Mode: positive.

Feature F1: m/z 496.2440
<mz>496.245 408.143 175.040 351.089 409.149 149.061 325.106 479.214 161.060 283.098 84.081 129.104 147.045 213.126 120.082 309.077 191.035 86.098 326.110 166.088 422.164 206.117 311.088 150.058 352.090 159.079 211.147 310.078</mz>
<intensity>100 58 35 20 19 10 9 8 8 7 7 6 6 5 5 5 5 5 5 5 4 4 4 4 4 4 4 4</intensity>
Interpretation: Ion C27H34N3O6+, likely [M+H]+ of C27H33N3O6; structure open. Confidence 0.74. tR 3.5 min.
Structure candidates for C27H33N3O6 [M+H]+, most likely first: COc1ccc2cc1Oc1cc(cc(OC)c1O)C=CC(=O)NCCCCNCCCNC(=O)C=C2 (0.07); COc1cc2cc(OC)c1C=CC(=O)NCCCCNCCCNC(=O)C=Cc1ccc(O)c(c1)O2 (0.04); COc1cc2ccc1Oc1cc(cc(OC)c1O)C=CC(=O)NCCCCNCCCNC(=O)C=C2 (in silico) (0.04); not listed (0.85)

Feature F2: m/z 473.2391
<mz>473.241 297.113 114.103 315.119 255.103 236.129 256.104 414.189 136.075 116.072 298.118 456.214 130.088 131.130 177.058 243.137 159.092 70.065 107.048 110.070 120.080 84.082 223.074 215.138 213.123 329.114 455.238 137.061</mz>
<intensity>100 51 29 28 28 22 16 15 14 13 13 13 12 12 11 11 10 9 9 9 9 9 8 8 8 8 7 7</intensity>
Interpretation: Losses from the precursor: NH3 to 456.214. By mass alone: 159.092 C10H11N2+, 137.061 C8H9O2+, 131.130 C5H15N4+, 120.080 C8H10N+, 70.065 C4H8N+. No confident formula. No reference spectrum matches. tR 3.7 min.

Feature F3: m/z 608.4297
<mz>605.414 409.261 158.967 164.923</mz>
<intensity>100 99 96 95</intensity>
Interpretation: Ion formula probably C31H63NO8P+. tR 10.8 min.

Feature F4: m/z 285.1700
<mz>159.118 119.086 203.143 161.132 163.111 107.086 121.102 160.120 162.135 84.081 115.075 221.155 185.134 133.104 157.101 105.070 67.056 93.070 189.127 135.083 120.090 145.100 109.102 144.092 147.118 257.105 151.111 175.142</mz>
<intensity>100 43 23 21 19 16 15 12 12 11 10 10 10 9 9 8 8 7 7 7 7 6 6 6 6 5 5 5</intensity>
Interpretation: By mass alone: 147.118 C11H15+, 119.086 C9H11+, 109.102 C8H13+, 107.086 C8H11+, 105.070 C8H9+, 93.070 C7H9+, 84.081 C5H10N+. No confident formula. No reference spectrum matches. tR 3.7 min.

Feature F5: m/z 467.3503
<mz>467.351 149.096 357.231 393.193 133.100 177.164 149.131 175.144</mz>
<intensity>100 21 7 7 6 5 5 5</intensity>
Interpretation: Ion formula probably C29H48NaO3+. Confidence 0.66. tR 7.4 min.

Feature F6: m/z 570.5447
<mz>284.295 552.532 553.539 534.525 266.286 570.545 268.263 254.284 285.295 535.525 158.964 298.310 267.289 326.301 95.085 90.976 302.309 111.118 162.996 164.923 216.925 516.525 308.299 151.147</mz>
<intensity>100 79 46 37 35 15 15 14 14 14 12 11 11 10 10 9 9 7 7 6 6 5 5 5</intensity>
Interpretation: Losses from the precursor: H2O to 552.532, 2 H2O to 534.525. By mass alone: 111.118 C8H15+, 95.085 C7H11+. No confident formula. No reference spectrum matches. tR 10.8 min.

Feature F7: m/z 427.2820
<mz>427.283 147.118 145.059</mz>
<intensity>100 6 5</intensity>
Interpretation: Ion formula probably C27H39O4+. This scan alone may not settle the call. Confidence 0.66. tR 6.7 min.

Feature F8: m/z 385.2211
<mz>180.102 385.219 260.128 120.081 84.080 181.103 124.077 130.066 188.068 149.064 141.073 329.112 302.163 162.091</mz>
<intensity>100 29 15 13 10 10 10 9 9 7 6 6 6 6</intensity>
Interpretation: By mass alone: 130.066 C9H8N+, 120.081 C8H10N+, 84.080 C5H10N+. No confident formula. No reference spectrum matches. tR 3.8 min.

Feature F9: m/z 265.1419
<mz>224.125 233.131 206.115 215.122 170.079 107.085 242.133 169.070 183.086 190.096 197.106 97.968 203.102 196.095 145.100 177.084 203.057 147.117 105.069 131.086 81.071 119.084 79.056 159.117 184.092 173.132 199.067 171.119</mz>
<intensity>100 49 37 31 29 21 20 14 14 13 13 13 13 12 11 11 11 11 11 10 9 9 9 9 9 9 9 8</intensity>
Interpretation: By mass alone: 159.117 C12H15+, 147.117 C11H15+, 107.085 C8H11+. No confident formula. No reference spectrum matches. tR 5.5 min.

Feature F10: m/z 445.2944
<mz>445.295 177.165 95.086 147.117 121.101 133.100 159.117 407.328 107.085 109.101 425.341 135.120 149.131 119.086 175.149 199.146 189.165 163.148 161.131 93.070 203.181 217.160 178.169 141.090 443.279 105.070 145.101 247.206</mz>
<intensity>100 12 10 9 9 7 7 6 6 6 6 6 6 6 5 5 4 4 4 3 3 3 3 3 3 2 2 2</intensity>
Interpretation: Ion formula probably C27H41O5+. Confidence 0.54. tR 6.2 min.

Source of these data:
Source: Mus musculus
MS platform: maXis
Study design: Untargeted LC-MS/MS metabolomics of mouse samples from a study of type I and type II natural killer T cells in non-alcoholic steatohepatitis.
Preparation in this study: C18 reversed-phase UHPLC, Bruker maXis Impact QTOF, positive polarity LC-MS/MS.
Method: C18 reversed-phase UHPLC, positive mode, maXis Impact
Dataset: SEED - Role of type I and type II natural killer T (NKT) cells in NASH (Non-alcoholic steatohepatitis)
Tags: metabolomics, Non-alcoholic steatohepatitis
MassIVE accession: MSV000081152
